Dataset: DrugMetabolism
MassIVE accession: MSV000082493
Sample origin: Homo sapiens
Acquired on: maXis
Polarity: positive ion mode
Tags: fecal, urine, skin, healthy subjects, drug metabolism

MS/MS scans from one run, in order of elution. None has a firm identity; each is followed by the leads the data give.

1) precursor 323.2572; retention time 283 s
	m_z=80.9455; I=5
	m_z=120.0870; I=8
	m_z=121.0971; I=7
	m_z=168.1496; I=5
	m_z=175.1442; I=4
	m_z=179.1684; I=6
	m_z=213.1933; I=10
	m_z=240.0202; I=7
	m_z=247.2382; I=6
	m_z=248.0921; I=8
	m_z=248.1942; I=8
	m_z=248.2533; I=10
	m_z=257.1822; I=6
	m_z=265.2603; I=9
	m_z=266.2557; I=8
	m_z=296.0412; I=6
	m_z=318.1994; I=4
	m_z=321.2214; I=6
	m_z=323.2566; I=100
Ion formula probably C20H35O3+. A better scan would help confirm this.

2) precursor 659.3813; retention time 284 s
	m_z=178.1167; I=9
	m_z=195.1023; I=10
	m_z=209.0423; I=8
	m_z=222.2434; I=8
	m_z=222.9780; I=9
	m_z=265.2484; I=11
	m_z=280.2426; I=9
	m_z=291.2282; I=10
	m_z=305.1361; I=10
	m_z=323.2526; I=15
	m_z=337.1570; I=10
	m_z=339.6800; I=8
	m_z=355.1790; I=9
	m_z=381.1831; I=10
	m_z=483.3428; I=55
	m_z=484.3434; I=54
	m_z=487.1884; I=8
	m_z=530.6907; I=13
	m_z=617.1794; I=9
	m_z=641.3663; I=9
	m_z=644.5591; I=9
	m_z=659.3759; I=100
Ion formula probably C35H56NaO10+. A better scan would help confirm this.

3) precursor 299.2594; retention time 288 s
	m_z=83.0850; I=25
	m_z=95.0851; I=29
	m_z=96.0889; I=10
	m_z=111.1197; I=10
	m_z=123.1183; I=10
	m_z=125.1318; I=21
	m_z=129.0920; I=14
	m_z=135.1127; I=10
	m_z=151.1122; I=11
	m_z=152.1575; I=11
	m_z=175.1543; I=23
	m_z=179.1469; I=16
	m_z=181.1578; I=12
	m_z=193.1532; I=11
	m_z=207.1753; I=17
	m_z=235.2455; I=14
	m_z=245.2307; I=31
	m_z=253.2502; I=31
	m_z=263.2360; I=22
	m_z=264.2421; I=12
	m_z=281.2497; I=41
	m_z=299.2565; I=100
Composition C18H35O3+; not identified further.

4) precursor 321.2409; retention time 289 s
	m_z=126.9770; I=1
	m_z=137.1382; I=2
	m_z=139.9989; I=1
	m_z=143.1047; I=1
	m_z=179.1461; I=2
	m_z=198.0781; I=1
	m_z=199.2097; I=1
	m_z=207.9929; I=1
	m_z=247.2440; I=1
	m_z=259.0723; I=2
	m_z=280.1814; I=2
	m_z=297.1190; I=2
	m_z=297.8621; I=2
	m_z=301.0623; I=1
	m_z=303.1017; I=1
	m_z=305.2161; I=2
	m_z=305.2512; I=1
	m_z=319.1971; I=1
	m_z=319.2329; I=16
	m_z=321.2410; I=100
Composition C18H34NaO3+; not identified further. This ion alone may not settle the call.

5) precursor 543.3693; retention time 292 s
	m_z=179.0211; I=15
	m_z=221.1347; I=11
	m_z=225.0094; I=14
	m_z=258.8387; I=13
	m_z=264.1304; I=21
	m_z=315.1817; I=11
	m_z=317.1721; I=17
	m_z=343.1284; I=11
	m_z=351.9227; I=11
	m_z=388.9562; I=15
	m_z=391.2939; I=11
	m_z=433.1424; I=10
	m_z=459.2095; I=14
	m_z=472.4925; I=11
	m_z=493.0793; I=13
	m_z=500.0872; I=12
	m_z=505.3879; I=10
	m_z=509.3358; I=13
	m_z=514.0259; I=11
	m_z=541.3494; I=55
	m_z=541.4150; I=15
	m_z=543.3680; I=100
Ion formula probably C31H52NaO6+. This ion alone may not settle the call. Much of the strong signal is not assigned to this ion.

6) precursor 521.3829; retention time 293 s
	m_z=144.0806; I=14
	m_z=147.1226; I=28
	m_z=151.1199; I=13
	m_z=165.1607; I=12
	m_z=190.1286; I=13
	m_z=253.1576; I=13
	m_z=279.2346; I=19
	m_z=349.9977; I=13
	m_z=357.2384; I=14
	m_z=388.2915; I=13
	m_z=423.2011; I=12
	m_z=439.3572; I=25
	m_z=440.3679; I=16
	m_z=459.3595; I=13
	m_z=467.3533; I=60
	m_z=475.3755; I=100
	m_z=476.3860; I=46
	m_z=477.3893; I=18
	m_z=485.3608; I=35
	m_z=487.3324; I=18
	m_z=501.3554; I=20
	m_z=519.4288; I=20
Ion formula probably C31H53O6+. A better scan would help confirm this.

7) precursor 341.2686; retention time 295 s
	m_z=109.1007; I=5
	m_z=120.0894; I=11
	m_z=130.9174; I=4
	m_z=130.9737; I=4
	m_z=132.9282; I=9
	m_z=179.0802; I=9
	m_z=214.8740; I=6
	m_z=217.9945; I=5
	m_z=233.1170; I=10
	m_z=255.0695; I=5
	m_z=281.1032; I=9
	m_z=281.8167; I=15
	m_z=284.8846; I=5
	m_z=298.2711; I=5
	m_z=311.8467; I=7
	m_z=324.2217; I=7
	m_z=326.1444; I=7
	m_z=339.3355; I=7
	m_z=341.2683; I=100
Ion formula probably C18H38NaO4+. This ion alone may not settle the call.

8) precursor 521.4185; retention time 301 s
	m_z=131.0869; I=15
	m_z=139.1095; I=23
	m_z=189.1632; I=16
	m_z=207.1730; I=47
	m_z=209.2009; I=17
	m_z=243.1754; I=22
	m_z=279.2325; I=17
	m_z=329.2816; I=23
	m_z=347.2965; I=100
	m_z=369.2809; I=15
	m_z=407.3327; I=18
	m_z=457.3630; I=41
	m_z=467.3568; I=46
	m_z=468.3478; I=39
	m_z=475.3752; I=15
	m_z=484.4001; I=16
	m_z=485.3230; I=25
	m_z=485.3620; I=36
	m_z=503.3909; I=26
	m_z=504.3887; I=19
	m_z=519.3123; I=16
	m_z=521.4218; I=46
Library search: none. No confident formula. Precursor loses NH3 to 504.3887, C2H6O to 475.3752.

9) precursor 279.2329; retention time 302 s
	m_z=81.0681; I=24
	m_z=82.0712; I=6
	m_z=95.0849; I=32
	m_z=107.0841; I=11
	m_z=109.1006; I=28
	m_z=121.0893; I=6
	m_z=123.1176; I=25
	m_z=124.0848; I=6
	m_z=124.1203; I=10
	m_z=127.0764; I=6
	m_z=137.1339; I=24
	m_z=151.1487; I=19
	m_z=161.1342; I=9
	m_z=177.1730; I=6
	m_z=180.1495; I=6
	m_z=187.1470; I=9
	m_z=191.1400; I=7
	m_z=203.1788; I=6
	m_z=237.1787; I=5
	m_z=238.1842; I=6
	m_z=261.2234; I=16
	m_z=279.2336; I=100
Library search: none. Candidate ion formulas, none certain: C18H31O2+ 0.87. Under C18H31O2+: fragment formulas: 203.1788 C15H23+, 151.1487 C11H19+, 123.1176 C9H15+, 109.1006 C8H13+, 95.0849 C7H11+.

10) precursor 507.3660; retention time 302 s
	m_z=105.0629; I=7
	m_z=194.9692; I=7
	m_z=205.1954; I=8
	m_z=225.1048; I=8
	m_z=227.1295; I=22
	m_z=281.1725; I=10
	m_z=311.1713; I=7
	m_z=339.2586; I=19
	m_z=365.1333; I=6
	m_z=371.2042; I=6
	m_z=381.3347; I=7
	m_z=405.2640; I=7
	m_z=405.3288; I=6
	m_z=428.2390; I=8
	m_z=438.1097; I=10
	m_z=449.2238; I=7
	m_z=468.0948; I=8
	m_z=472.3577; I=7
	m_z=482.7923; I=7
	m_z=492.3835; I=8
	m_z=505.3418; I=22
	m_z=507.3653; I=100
Ion formula probably C30H51O6+. A better scan would help confirm this.

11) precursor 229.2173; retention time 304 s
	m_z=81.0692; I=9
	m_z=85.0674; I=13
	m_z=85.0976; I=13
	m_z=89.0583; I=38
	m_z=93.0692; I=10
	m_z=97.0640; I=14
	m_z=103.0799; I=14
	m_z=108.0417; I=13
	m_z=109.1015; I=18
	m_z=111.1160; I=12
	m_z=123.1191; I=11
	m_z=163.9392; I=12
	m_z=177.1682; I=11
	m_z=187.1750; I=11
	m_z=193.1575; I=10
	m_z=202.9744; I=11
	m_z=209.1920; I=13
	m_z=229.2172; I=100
Ion C14H29O2+, likely [M+H]+ of C14H28O2; structure open.

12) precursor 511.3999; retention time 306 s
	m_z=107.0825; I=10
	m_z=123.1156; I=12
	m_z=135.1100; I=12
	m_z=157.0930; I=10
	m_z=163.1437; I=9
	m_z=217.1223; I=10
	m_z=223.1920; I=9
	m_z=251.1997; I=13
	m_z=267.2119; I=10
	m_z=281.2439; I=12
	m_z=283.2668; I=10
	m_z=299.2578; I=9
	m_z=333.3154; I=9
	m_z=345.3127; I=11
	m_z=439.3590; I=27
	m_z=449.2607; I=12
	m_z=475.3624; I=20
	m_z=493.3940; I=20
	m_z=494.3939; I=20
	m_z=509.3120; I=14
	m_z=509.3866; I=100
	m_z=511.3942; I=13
Ion formula probably C30H55O6+.

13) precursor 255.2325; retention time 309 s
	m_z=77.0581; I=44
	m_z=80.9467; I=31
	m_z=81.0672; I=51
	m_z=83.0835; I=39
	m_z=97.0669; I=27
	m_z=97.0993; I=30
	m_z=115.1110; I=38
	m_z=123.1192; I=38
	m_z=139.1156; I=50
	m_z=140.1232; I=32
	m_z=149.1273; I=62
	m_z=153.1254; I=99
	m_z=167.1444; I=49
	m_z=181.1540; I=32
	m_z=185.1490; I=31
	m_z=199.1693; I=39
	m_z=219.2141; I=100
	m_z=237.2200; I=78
Ion C16H31O2+, likely [M+H]+ of C16H30O2; structure open. Much of the strong signal is not assigned to this ion.

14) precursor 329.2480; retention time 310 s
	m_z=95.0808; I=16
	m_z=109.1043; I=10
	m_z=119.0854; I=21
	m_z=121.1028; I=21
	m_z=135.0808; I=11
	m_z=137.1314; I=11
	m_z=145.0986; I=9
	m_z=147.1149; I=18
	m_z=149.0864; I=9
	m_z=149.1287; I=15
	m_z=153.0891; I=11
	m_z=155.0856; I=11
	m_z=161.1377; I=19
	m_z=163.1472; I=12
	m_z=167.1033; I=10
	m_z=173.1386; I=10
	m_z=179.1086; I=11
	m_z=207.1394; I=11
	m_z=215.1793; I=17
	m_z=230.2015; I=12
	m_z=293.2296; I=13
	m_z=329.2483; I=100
Composition C22H33O2+; not identified further.

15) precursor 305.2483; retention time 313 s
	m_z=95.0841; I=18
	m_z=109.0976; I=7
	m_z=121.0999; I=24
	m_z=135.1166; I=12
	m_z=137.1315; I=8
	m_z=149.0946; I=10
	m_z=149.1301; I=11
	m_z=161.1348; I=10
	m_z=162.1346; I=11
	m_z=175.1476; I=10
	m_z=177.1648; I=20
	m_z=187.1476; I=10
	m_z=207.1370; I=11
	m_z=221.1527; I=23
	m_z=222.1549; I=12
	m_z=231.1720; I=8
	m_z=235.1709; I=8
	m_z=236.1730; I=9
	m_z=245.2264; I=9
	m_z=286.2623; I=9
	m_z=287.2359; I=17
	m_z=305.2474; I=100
Composition C20H33O2+; not identified further.
